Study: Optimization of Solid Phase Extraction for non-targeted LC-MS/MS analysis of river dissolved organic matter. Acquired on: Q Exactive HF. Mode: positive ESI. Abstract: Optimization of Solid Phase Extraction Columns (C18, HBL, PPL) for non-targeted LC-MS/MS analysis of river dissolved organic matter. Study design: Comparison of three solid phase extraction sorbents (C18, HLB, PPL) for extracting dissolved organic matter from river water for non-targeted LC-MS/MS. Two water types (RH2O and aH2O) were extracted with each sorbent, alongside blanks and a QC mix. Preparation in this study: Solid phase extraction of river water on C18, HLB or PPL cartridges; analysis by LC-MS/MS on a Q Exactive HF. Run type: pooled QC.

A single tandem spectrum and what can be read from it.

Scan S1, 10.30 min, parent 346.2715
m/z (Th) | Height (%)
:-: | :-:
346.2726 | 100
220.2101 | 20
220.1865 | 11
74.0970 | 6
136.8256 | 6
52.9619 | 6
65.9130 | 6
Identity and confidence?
Ion formula probably C20H37NNaO2+. This ion alone may not settle the call.
